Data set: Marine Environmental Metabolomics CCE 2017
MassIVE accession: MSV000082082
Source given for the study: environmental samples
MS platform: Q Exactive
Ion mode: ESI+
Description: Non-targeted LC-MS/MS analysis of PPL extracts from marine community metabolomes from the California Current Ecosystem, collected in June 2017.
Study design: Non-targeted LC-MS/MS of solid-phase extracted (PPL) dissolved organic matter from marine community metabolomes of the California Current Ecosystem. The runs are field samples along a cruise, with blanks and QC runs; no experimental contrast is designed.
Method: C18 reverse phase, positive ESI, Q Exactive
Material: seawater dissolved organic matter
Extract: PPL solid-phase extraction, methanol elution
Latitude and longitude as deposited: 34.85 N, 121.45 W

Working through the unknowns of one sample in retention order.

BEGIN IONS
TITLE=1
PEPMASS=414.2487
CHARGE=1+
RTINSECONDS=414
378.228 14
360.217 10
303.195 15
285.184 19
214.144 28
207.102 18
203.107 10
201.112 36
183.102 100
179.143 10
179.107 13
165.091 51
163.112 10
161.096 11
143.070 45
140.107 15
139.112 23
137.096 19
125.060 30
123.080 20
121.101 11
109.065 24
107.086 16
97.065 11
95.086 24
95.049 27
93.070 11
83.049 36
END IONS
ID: Low-mass fragments fit 163.112 C11H15O+, 143.070 C7H11O3+, 140.107 C8H14NO+, 139.112 C9H15O+, 137.096 C9H13O+, 125.060 C7H9O2+, 123.080 C8H11O+, 121.101 C9H13+, 109.065 C7H9O+, 107.086 C8H11+, 97.065 C6H9O+, 95.086 C7H11+, 95.049 C6H7O+, 93.070 C7H9+, 83.049 C5H7O+. No confident formula. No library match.

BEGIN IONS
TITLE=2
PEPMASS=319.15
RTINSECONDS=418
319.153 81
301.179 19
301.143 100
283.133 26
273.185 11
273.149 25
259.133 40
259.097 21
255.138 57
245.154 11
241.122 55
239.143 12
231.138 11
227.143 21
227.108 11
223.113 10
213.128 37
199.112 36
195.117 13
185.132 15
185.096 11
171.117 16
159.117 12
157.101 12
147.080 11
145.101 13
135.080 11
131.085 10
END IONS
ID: Low-mass fragments fit 159.117 C12H15+, 135.080 C9H11O+, 131.085 C10H11+. No confident formula. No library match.

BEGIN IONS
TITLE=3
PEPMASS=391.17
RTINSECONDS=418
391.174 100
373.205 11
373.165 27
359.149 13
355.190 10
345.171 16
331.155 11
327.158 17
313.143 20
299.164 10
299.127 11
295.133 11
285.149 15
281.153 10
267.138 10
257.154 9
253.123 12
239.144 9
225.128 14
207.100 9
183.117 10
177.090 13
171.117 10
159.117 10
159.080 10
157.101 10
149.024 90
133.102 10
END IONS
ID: Low-mass fragments fit 171.117 C13H15+, 159.117 C12H15+. No confident formula. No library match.

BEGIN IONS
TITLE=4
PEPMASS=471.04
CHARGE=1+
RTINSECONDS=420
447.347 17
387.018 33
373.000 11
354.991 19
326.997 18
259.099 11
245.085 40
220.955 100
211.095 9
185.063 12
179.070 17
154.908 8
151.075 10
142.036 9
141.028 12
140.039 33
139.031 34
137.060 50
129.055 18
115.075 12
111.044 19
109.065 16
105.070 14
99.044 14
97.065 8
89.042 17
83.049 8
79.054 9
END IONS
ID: Low-mass fragments fit 129.055 C6H9O3+, 115.075 C6H11O2+, 111.044 C6H7O2+, 109.065 C7H9O+, 105.070 C8H9+, 99.044 C5H7O2+, 97.065 C6H9O+, 83.049 C5H7O+, 79.054 C6H7+. No confident formula. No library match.

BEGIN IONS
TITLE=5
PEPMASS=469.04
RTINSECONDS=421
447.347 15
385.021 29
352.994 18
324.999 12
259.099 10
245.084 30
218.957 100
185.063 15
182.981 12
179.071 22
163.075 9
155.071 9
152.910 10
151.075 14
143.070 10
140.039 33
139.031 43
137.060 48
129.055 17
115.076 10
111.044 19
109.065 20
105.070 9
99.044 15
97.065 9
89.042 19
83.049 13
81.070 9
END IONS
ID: Low-mass fragments fit 155.071 C8H11O3+, 143.070 C7H11O3+, 129.055 C6H9O3+, 115.076 C6H11O2+, 111.044 C6H7O2+, 109.065 C7H9O+, 105.070 C8H9+, 99.044 C5H7O2+, 97.065 C6H9O+, 83.049 C5H7O+, 81.070 C6H9+. No confident formula. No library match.

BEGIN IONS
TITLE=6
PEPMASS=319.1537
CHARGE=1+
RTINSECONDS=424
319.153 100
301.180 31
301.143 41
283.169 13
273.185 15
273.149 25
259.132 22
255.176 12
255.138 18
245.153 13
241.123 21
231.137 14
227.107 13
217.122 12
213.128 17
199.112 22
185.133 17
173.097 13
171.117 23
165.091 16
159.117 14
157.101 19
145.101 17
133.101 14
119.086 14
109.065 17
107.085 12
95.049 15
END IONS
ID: Low-mass fragments fit 171.117 C13H15+, 165.091 C10H13O2+, 159.117 C12H15+, 119.086 C9H11+, 109.065 C7H9O+, 107.085 C8H11+, 95.049 C6H7O+. No confident formula. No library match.

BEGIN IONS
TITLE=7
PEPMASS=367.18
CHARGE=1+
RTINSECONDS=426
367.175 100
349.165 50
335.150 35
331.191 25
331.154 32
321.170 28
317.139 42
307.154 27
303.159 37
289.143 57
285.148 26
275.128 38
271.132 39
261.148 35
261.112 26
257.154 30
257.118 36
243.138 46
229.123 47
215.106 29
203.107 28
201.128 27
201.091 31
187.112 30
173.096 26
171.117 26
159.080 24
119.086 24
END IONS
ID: Reads as calcium adduct ion (CaC18H31O5+).

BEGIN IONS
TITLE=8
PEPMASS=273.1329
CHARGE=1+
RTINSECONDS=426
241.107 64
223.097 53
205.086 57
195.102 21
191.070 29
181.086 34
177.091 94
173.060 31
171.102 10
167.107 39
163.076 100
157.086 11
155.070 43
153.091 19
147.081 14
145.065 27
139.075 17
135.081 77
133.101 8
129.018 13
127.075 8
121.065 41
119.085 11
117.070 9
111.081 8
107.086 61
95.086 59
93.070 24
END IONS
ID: Low-mass fragments fit 171.102 C9H15O3+, 155.070 C8H11O3+, 135.081 C9H11O+, 127.075 C7H11O2+, 121.065 C8H9O+, 119.085 C9H11+, 111.081 C7H11O+, 107.086 C8H11+, 95.086 C7H11+, 93.070 C7H9+. No confident formula. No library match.

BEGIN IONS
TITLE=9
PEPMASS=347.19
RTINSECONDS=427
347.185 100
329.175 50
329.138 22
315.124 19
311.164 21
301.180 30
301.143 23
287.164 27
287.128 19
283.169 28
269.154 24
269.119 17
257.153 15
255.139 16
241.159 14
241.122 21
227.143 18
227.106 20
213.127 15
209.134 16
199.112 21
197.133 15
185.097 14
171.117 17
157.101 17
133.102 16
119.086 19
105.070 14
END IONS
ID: Reads as calcium adduct ion (CaC16H34NO2Cl+).

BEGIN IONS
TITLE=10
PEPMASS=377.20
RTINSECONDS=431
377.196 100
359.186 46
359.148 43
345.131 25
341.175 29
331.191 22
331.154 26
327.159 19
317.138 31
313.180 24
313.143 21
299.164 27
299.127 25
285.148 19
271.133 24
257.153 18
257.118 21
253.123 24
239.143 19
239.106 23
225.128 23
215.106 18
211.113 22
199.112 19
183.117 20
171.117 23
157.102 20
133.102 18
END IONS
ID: Reads as calcium adduct ion (CaC17H36NO3Cl+).

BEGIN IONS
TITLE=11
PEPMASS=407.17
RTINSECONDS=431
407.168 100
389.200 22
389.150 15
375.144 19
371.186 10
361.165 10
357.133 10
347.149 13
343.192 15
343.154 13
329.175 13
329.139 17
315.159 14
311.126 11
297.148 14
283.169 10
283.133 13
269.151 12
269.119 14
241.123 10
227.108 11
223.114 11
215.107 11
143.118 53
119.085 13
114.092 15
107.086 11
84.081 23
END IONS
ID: Low-mass fragments fit 143.118 C7H15N2O+, 119.085 C9H11+, 114.092 C6H12NO+, 107.086 C8H11+, 84.081 C5H10N+. Possible markers: 84.081 (lysine or pipecolate immonium). No confident formula. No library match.

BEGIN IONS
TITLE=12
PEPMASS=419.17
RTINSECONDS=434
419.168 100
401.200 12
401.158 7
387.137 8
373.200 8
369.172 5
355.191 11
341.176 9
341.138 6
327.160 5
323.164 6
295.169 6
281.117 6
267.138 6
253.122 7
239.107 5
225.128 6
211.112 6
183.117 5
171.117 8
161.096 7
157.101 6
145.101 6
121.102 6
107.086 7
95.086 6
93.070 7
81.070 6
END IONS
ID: Likely metal adduct ion.

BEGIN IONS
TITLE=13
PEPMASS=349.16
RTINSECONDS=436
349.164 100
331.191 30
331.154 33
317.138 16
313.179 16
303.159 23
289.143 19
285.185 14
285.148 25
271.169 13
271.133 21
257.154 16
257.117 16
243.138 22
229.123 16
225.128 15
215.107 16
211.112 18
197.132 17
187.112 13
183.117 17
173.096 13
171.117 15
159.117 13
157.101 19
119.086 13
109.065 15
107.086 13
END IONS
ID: Reads as calcium adduct ion (CaC14H31NO4S+).

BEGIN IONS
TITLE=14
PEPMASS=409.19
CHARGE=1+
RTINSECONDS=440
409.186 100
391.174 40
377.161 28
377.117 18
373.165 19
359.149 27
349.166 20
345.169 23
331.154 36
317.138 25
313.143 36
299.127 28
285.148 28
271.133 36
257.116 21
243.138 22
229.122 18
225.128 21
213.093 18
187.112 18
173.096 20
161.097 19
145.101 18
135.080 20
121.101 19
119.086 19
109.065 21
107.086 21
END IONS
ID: Reads as calcium adduct ion (CaC17H36NO5Cl+).

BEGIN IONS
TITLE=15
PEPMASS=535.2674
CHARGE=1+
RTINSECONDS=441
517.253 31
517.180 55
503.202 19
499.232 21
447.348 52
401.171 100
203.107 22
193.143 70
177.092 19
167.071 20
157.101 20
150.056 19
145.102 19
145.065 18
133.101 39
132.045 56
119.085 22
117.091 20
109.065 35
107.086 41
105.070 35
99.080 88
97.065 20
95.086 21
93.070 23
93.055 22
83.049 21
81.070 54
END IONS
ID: Low-mass fragments fit 167.071 C9H11O3+, 119.085 C9H11+, 117.091 C6H13O2+, 109.065 C7H9O+, 107.086 C8H11+, 105.070 C8H9+, 99.080 C6H11O+, 97.065 C6H9O+, 95.086 C7H11+, 93.070 C7H9+, 93.055 C3H9O3+, 83.049 C5H7O+, 81.070 C6H9+. No confident formula. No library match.

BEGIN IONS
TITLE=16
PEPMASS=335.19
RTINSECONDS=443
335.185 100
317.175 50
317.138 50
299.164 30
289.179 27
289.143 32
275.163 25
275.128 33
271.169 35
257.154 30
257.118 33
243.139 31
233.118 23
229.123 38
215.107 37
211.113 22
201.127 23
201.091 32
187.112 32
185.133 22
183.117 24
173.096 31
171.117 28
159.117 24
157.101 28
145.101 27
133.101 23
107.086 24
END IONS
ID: Reads as calcium adduct ion (CaC18H31O3+).

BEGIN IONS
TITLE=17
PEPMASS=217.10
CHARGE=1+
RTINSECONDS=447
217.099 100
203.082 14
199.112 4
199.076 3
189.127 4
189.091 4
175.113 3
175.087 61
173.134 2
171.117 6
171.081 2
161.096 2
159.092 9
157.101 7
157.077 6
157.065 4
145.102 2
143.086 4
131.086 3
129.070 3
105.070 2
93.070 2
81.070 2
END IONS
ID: Low-mass fragments fit 143.086 C11H11+, 129.070 C10H9+. No confident formula. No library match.

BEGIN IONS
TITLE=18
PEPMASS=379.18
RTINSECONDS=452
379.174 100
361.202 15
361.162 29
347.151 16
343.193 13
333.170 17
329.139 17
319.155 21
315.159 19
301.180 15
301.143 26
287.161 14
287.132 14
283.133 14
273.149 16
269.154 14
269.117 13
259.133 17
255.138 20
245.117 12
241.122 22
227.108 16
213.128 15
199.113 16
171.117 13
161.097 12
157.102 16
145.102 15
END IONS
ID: Reads as calcium adduct ion (CaC16H34NO4Cl+).

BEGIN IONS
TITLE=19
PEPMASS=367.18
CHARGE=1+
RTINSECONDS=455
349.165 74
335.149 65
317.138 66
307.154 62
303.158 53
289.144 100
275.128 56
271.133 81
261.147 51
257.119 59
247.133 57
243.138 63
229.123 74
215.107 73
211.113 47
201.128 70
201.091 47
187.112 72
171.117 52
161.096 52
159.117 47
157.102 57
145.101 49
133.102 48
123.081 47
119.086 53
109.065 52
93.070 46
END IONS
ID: Reads as calcium adduct ion (CaC18H31O5+).
